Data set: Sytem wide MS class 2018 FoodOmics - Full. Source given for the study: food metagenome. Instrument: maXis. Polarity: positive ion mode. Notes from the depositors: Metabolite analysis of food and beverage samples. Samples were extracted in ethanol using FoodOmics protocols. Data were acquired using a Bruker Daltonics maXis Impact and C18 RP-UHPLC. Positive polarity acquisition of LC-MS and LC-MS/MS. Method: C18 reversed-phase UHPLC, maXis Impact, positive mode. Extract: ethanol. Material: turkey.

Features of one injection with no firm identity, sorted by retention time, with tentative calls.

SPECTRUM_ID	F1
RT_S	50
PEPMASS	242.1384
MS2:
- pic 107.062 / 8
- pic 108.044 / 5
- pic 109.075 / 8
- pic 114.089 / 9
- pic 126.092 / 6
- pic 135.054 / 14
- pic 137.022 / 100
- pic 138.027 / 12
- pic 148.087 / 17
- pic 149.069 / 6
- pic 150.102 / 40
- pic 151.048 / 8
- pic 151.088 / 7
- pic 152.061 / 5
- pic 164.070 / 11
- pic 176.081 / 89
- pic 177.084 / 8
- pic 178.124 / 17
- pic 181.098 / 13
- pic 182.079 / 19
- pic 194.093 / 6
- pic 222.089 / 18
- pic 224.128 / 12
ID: Mass differences fit H2O to 224.128. Formula candidates: C12H20NO4+, score 0.71. Top candidate: [M+H]+ of C12H19NO4. If C12H20NO4+: fragments: 224.128 C12H18NO3+, 182.079 C9H12NO3+, 164.070 C9H10NO2+, 114.089 C6H12NO+, 108.044 C6H6NO+.

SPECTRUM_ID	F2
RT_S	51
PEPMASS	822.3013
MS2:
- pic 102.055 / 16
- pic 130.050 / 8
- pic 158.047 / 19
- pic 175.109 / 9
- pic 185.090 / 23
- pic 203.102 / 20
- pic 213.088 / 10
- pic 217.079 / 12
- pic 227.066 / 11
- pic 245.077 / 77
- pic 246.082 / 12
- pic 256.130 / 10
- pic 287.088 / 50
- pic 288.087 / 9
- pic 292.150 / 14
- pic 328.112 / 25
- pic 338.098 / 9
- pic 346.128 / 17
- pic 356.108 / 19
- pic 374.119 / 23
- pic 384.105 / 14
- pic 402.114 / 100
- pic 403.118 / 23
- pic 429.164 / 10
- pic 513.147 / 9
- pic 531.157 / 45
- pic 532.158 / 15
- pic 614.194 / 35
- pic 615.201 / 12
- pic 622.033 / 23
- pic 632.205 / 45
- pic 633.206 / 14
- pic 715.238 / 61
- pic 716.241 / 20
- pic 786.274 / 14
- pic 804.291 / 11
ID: Mass differences fit H2O to 804.291, 2 H2O to 786.274. By mass alone: 102.055 C4H8NO2+.

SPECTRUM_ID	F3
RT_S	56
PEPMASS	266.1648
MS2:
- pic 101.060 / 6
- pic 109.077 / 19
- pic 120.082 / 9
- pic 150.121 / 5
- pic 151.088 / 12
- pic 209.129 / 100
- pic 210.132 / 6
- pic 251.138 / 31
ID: By mass alone: 101.060 C5H9O2+. Formula candidates: C17H20N3+, score 0.26.

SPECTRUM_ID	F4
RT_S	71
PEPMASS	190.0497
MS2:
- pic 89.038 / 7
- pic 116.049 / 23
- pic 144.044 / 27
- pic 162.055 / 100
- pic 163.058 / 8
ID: [M+H]+ of C10H7NO3, probably Kynurenic acid, O=C(O)c1cc(=O)c2ccccc2[nH]1.
Ranked candidates for C10H7NO3 [M+H]+: Kynurenic acid, O=C(O)c1cc(=O)c2ccccc2[nH]1 0.80; 8-hydroxy-2-quinolinecarboxylic acid, O=C(O)c1ccc2cccc(O)c2n1 0.05; something else 0.15
Annotated peaks: 89.038 = C7H5+; 116.049 = C8H6N+ loss of C2H2O3; 144.044 = C9H6NO+ loss of CH2O2; 162.055 = C9H8NO2+ loss of CO

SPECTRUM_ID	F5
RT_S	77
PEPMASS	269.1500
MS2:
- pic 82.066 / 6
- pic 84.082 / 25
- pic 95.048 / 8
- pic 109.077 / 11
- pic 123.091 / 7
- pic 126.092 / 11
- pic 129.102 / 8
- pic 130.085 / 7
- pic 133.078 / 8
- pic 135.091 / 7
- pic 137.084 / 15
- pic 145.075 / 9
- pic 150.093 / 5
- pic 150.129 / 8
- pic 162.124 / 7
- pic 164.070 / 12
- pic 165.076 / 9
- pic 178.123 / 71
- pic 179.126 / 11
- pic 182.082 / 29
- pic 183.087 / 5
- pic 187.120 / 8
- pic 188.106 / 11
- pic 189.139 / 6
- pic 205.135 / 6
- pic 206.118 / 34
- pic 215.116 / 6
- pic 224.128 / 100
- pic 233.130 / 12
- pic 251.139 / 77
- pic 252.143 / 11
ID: Mass differences fit H2O to 251.139, 2 H2O to 233.130, CH3NO to 224.128. By mass alone: 126.092 C7H12NO+, 123.091 C7H11N2+, 84.082 C5H10N+, 82.066 C5H8N+. Possible markers: 84.082 (lysine or pipecolate immonium).

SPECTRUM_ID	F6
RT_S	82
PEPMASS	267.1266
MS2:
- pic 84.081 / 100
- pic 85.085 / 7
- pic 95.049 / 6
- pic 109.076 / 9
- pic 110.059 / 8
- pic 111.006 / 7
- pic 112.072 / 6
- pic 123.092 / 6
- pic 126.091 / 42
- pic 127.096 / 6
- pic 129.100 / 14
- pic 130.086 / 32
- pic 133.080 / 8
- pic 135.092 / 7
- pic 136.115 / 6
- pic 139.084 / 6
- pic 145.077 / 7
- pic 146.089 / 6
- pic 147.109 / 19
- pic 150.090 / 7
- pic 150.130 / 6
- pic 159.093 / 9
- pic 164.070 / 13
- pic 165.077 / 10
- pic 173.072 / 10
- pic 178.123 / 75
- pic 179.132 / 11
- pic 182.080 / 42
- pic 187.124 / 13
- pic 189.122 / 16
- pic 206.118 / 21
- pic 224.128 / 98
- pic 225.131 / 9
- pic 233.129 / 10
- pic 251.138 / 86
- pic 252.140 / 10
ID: By mass alone: 146.089 C5H12N3O2+, 123.092 C7H11N2+, 109.076 C6H9N2+, 95.049 C6H7O+, 84.081 C5H10N+. Possible markers: 84.081 (lysine or pipecolate immonium).

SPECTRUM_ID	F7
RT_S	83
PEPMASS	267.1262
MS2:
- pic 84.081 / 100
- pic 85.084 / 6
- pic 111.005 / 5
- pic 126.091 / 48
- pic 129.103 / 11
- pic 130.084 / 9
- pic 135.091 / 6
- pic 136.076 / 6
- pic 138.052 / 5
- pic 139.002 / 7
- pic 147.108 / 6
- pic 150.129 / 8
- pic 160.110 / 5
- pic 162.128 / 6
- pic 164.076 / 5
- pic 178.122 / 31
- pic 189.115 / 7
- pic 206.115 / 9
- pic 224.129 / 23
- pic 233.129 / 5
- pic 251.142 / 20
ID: By mass alone: 129.103 C6H13N2O+, 84.081 C5H10N+. Possible markers: 84.081 (lysine or pipecolate immonium).

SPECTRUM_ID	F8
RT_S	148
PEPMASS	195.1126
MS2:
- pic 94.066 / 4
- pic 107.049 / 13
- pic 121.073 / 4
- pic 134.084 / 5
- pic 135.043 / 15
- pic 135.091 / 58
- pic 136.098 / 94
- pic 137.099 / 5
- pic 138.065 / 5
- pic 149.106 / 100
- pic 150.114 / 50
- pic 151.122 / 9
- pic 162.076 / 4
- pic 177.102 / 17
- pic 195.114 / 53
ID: Mass differences fit H2O to 177.102, CH2O2 to 149.106, C2H4O2 to 135.091. Formula candidates: C10H15N2O2+, score 0.88. Top candidate: [M+H]+ of C10H14N2O2. If C10H15N2O2+: main product ions: 177.102 C10H13N2O+, 151.122 C9H15N2+, 149.106 C9H13N2+, 135.091 C8H11N2+, 135.043 C8H7O2+, 107.049 C7H7O+.
